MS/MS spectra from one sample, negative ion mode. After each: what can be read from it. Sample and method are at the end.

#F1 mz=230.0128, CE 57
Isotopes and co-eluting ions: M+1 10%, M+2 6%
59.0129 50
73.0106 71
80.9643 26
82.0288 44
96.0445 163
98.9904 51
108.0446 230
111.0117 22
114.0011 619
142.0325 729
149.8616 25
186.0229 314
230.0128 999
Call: Tentatively O=C(O)C1CSC2(C(=O)O)CCC(=O)N12 (C8H9NO5S, [M-H]-). Class: Carboxylic acids and derivatives. Estimated probability 0.54. tR 46 s.
Candidates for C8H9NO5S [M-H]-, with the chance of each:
O=C(O)C1CSC2(C(=O)O)CCC(=O)N12 0.54
none of these 0.46
Fragment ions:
59.0129: C2H3O2-
73.0106: C3H5S-
82.0288: C4H4NO-
96.0445: C5H6NO-
98.9904: C4H3OS-
108.0446: C6H6NO-
114.0011: C4H4NOS-
142.0325: C6H8NOS- loss of C2O4
186.0229: C7H8NO3S- loss of CO2
230.0128: C8H8NO5S- precursor

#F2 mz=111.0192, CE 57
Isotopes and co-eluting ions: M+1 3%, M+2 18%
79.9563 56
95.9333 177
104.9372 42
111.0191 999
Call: Best ion formula, uncertain: C4H3N2O2-. tR 47 s.

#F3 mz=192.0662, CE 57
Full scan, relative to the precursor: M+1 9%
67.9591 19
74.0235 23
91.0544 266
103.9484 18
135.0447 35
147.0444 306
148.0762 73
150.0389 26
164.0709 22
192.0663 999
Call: [M-H]- of C10H11NO3, probably N-Formyl-phenylalanine, O=CNC(Cc1ccccc1)C(=O)O. Class: Carboxylic acids and derivatives. Estimated probability 0.79. tR 47 s.
Candidates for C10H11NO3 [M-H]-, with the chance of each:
N-Formyl-phenylalanine, O=CNC(Cc1ccccc1)C(=O)O 0.79
none of these 0.21
Fragment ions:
74.0235: C2H4NO2- glycinate
91.0544: C7H7-
135.0447: C8H7O2- loss of C2H3NO
147.0444: C9H7O2- loss of CH3NO
148.0762: C9H10NO- loss of CO2
164.0709: C9H10NO2- loss of CO
192.0663: C10H10NO3- precursor

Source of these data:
Mass spectrometer: Thermo Q Exactive HF hybrid Orbitrap
Study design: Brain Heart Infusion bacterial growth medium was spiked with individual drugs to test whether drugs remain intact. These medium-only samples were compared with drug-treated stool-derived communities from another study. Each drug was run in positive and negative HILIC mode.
Dose: 20 µM
Medium: Brain Heart Infusion
Treatment: Memantinehydrochloride
Material: bacterial growth medium
Run type: medium control
Data set: Bioaccumulation and degradation of drugs in stool-derived communities
